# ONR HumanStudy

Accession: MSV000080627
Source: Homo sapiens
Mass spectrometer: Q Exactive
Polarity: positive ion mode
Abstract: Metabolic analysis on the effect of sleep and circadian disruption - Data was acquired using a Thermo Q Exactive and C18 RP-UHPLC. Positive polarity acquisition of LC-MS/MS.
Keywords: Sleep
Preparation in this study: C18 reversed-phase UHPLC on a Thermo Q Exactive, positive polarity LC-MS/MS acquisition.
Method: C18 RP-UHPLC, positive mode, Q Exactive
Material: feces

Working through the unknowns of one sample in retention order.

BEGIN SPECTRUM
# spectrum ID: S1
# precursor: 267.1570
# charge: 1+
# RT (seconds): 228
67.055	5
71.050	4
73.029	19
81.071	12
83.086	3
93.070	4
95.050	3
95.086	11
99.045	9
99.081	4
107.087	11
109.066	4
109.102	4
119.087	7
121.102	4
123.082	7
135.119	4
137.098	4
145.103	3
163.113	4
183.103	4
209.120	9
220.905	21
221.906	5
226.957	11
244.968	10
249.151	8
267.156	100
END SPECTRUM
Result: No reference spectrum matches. Formula: undetermined. Fragments with one fitting formula: 109.102 C8H13+, 99.081 C6H11O+, 95.086 C7H11+, 83.086 C6H11+, 81.071 C6H9+, 73.029 C3H5O2+, 67.055 C5H7+.

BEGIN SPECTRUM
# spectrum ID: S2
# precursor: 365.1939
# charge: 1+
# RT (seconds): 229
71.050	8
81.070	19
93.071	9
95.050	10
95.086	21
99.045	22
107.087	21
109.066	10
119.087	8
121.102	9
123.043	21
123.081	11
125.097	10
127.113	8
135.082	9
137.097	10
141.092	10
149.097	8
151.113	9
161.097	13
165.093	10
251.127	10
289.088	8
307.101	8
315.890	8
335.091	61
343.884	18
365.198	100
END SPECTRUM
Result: Best ion formula, uncertain: C20H29O6+. This scan alone may not settle the call.
Peak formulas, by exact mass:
365.198 precursor
251.127 C14H19O4+
161.097 C11H13O+
149.097 C10H13O+
135.082 C9H11O+
127.113 C8H15O+
125.097 C8H13O+
123.081 C8H11O+
123.043 C7H7O2+
121.102 C9H13+
119.087 C9H11+
109.066 C7H9O+
107.087 C8H11+
99.045 C5H7O2+
95.086 C7H11+
95.050 C6H7O+
93.071 C7H9+
81.070 C6H9+
71.050 C4H7O+

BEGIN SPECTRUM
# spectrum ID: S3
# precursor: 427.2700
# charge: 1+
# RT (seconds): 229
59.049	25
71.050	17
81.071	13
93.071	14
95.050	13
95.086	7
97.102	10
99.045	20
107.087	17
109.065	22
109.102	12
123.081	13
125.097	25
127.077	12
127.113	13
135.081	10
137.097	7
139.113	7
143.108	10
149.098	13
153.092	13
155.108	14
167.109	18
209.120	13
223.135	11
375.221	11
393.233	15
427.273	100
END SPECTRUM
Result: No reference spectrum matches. Formula: undetermined. Fragments with one fitting formula: 143.108 C8H15O2+, 139.113 C9H15O+, 137.097 C9H13O+, 135.081 C9H11O+, 123.081 C8H11O+, 109.102 C8H13+, 107.087 C8H11+, 99.045 C5H7O2+, 97.102 C7H13+, 95.086 C7H11+, 95.050 C6H7O+, 93.071 C7H9+, 81.071 C6H9+, 71.050 C4H7O+, 59.049 C3H7O+.

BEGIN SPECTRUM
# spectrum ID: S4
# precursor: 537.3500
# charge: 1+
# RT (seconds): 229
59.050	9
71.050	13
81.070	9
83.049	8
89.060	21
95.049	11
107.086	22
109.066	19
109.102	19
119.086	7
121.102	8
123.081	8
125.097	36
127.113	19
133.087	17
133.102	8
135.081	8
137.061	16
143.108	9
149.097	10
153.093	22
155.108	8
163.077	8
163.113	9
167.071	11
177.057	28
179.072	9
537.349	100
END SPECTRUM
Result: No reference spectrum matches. Formula: undetermined. Fragments with one fitting formula: 149.097 C10H13O+, 143.108 C8H15O2+, 135.081 C9H11O+, 133.102 C10H13+, 123.081 C8H11O+, 121.102 C9H13+, 119.086 C9H11+, 109.102 C8H13+, 109.066 C7H9O+, 107.086 C8H11+, 89.060 C4H9O2+, 81.070 C6H9+, 59.050 C3H7O+. Possible markers: 89.060 (polyethylene glycol unit).

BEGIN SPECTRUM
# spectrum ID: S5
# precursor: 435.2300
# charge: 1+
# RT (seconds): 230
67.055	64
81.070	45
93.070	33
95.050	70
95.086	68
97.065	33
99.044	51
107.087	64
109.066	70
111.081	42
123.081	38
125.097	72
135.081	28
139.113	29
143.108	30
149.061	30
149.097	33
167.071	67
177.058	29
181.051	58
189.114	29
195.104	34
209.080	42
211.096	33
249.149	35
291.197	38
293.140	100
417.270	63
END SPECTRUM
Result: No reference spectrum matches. Formula: undetermined. Fragments with one fitting formula: 149.097 C10H13O+, 139.113 C9H15O+, 135.081 C9H11O+, 125.097 C8H13O+, 123.081 C8H11O+, 107.087 C8H11+, 95.086 C7H11+, 95.050 C6H7O+, 93.070 C7H9+, 81.070 C6H9+, 67.055 C5H7+.

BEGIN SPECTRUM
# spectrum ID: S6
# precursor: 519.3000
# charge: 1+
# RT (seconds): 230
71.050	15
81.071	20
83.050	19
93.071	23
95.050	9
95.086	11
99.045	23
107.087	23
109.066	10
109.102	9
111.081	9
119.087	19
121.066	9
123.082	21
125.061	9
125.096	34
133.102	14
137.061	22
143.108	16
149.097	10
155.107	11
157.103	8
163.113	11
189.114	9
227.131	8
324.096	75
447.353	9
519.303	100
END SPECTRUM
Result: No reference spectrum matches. Formula: undetermined. Fragments with one fitting formula: 155.107 C9H15O2+, 143.108 C8H15O2+, 133.102 C10H13+, 125.061 C7H9O2+, 121.066 C8H9O+, 119.087 C9H11+, 111.081 C7H11O+, 109.102 C8H13+, 109.066 C7H9O+, 107.087 C8H11+, 99.045 C5H7O2+, 95.086 C7H11+, 95.050 C6H7O+, 93.071 C7H9+, 81.071 C6H9+.

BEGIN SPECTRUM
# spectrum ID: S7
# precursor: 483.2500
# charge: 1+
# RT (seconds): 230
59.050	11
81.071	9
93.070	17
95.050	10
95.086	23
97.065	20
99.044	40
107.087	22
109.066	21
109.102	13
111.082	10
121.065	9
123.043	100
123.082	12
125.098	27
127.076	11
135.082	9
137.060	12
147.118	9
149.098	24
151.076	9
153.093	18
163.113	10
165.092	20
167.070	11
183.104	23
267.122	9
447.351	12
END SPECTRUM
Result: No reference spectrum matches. Formula: undetermined. Fragments with one fitting formula: 165.092 C10H13O2+, 151.076 C9H11O2+, 127.076 C7H11O2+, 123.082 C8H11O+, 111.082 C7H11O+, 109.102 C8H13+, 109.066 C7H9O+, 107.087 C8H11+, 95.086 C7H11+, 93.070 C7H9+, 81.071 C6H9+, 59.050 C3H7O+.

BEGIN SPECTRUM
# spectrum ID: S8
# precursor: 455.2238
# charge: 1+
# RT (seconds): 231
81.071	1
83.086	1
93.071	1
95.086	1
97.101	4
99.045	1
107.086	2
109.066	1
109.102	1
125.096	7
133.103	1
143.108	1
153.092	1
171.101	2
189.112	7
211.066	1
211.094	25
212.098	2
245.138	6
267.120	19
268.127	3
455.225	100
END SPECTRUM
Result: Best ion formula, uncertain: C21H36NaO9+.
Peak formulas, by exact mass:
455.225 precursor
267.120 C12H20NaO5+
211.094 C9H16NaO4+
189.112 C9H17O4+
171.101 C9H15O3+
125.096 C8H13O+
109.102 C8H13+
109.066 C7H9O+
107.086 C8H11+
99.045 C5H7O2+
97.101 C7H13+
95.086 C7H11+
93.071 C7H9+
83.086 C6H11+
81.071 C6H9+

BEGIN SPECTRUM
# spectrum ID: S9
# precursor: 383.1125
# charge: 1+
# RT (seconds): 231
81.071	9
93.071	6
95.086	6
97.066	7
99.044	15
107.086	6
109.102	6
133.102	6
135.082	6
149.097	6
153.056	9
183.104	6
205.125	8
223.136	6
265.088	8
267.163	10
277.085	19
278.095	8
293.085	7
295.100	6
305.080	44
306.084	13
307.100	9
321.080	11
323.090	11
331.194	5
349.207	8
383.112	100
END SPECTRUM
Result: Ion C21H19O7+, likely [M+H]+ of C21H18O7; structure open.
Peak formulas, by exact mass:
383.112 precursor
323.090 C19H15O5+ (C2H4O2 lost)
305.080 C19H13O4+ (C2H6O3 lost)
277.085 C18H13O3+
107.086 C8H11+
99.044 C5H7O2+
97.066 C6H9O+
95.086 C7H11+
93.071 C7H9+
81.071 C6H9+

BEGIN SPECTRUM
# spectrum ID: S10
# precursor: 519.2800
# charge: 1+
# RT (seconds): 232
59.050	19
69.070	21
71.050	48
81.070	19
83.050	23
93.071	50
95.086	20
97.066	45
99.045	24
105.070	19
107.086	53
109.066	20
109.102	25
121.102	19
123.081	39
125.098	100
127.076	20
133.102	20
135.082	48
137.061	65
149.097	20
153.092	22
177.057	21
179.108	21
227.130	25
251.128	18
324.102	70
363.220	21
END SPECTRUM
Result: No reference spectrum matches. Formula: undetermined. Fragments with one fitting formula: 153.092 C9H13O2+, 133.102 C10H13+, 127.076 C7H11O2+, 121.102 C9H13+, 109.102 C8H13+, 109.066 C7H9O+, 107.086 C8H11+, 105.070 C8H9+, 99.045 C5H7O2+, 97.066 C6H9O+, 95.086 C7H11+, 93.071 C7H9+, 83.050 C5H7O+, 81.070 C6H9+, 71.050 C4H7O+, 69.070 C5H9+, 59.050 C3H7O+.

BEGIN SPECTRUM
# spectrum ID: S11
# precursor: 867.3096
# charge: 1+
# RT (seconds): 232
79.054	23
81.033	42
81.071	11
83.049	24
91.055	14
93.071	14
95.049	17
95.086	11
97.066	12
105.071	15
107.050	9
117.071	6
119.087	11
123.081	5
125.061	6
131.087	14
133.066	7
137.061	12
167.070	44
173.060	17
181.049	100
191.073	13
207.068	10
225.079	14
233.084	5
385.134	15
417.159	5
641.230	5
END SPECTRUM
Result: Ion C44H51O18+, likely [M+H]+ of C44H50O18; structure open. This scan alone may not settle the call.
Peak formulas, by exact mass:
641.230 C26H41O18+
417.159 C15H29O13+
385.134 C14H25O12+
181.049 C9H9O4+
173.060 C11H9O2+
167.070 C9H11O3+
133.066 C9H9O+
123.081 C8H11O+
119.087 C9H11+
117.071 C9H9+
107.050 C7H7O+
105.071 C8H9+
97.066 C6H9O+
95.086 C7H11+
95.049 C6H7O+
93.071 C7H9+
91.055 C7H7+
83.049 C5H7O+
81.071 C6H9+
81.033 C5H5O+
79.054 C6H7+
Candidates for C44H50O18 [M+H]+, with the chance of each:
COc1cc(C(=O)C(CO)Oc2c(OC)cc(C3OCC4C(c5cc(OC)c(OC(CO)C(=O)c6cc(OC)c(O)c(OC)c6)c(OC)c5)OCC34)cc2OC)cc(OC)c1O (in silico) 10%
none of these 90%

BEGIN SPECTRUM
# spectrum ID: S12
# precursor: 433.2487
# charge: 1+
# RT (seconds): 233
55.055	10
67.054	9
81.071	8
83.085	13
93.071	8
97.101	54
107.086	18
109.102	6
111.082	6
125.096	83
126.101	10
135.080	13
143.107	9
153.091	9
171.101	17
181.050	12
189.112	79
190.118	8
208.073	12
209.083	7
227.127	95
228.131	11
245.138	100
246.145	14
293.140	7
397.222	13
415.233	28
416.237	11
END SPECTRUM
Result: Probably not a sample metabolite as such: magnesium adduct ion, MgC18H39N3O5S+.

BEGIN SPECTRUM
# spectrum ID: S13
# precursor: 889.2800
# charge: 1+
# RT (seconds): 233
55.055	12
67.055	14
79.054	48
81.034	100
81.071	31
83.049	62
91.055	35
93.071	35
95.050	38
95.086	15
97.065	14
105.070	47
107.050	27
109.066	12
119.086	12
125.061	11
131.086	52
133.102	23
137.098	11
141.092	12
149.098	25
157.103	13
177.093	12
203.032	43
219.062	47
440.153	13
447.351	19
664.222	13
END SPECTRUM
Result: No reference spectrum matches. Formula: undetermined. Fragments with one fitting formula: 133.102 C10H13+, 131.086 C10H11+, 125.061 C7H9O2+, 119.086 C9H11+, 109.066 C7H9O+, 107.050 C7H7O+, 105.070 C8H9+, 97.065 C6H9O+, 95.086 C7H11+, 95.050 C6H7O+, 93.071 C7H9+, 91.055 C7H7+, 81.071 C6H9+, 79.054 C6H7+, 67.055 C5H7+, 55.055 C4H7+. Possible markers: 91.055 (benzyl or tropylium).

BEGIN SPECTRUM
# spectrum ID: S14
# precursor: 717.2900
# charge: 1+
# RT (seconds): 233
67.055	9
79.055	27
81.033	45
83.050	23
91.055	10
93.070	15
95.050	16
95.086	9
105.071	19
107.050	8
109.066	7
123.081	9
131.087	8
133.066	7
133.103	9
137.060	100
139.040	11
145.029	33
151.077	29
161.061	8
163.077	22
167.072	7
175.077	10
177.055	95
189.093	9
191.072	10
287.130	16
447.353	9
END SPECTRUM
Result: Ion C40H45O12+, likely [M+H]+ of C40H44O12; structure open.
Peak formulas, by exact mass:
287.130 C17H19O4+
191.072 C11H11O3+
177.055 C10H9O3+
175.077 C11H11O2+
145.029 C9H5O2+
137.060 C8H9O2+
123.081 C8H11O+
109.066 C7H9O+
107.050 C7H7O+
105.071 C8H9+
95.086 C7H11+
95.050 C6H7O+
93.070 C7H9+
91.055 C7H7+
83.050 C5H7O+
81.033 C5H5O+
79.055 C6H7+
67.055 C5H7+

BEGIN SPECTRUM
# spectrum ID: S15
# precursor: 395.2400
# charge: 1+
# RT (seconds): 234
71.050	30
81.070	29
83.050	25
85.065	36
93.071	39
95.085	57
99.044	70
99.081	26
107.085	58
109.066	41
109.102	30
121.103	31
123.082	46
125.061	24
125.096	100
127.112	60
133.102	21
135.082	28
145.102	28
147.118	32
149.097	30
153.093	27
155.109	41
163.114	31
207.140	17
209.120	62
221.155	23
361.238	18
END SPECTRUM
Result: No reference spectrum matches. Formula: undetermined. Fragments with one fitting formula: 135.082 C9H11O+, 133.102 C10H13+, 125.061 C7H9O2+, 123.082 C8H11O+, 109.102 C8H13+, 109.066 C7H9O+, 107.085 C8H11+, 95.085 C7H11+, 93.071 C7H9+, 81.070 C6H9+, 71.050 C4H7O+.

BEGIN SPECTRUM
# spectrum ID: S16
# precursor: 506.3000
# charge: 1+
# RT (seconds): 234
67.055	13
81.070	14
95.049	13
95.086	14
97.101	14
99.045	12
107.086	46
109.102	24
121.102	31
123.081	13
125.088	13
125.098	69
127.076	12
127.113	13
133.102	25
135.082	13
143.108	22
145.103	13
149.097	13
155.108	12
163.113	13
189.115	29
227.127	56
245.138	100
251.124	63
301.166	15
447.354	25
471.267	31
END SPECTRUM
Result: Best ion formula, uncertain: C24H44NO10+. This scan alone may not settle the call.
Peak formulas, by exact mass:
301.166 C15H25O6+
245.138 C12H21O5+
227.127 C12H19O4+
155.108 C9H15O2+
149.097 C10H13O+
143.108 C8H15O2+
135.082 C9H11O+
127.113 C8H15O+
127.076 C7H11O2+
123.081 C8H11O+
109.102 C8H13+
107.086 C8H11+
99.045 C5H7O2+
97.101 C7H13+
95.086 C7H11+
95.049 C6H7O+
81.070 C6H9+
67.055 C5H7+

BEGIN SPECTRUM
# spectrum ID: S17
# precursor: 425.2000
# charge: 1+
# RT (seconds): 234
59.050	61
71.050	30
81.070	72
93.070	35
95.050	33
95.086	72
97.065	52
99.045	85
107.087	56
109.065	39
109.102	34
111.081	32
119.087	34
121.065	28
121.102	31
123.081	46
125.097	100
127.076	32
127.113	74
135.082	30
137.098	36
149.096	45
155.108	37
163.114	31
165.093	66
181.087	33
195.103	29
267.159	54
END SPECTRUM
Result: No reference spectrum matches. Formula: undetermined. Fragments with one fitting formula: 127.076 C7H11O2+, 125.097 C8H13O+, 123.081 C8H11O+, 121.102 C9H13+, 121.065 C8H9O+, 119.087 C9H11+, 111.081 C7H11O+, 109.102 C8H13+, 107.087 C8H11+, 99.045 C5H7O2+, 97.065 C6H9O+, 95.086 C7H11+, 93.070 C7H9+, 81.070 C6H9+, 71.050 C4H7O+, 59.050 C3H7O+.

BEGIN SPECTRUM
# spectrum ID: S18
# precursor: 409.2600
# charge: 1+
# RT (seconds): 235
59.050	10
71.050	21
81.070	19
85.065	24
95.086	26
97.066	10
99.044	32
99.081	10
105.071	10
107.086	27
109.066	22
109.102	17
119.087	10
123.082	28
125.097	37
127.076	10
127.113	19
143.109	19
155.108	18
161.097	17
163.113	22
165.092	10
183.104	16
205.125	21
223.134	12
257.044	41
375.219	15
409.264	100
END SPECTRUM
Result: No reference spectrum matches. Formula: undetermined. Fragments with one fitting formula: 127.076 C7H11O2+, 123.082 C8H11O+, 119.087 C9H11+, 109.102 C8H13+, 109.066 C7H9O+, 107.086 C8H11+, 105.071 C8H9+, 97.066 C6H9O+, 95.086 C7H11+, 85.065 C5H9O+, 81.070 C6H9+, 71.050 C4H7O+, 59.050 C3H7O+.

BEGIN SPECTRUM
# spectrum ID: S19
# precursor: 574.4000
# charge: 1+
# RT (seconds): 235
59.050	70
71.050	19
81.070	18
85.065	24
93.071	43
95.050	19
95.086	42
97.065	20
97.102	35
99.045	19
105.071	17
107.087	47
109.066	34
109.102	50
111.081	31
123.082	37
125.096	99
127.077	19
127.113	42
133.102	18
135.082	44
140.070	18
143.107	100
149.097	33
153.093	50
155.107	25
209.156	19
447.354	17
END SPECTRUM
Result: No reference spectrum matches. Formula: undetermined. Fragments with one fitting formula: 155.107 C9H15O2+, 133.102 C10H13+, 111.081 C7H11O+, 109.102 C8H13+, 109.066 C7H9O+, 107.087 C8H11+, 105.071 C8H9+, 99.045 C5H7O2+, 97.102 C7H13+, 95.086 C7H11+, 95.050 C6H7O+, 93.071 C7H9+, 81.070 C6H9+, 59.050 C3H7O+.
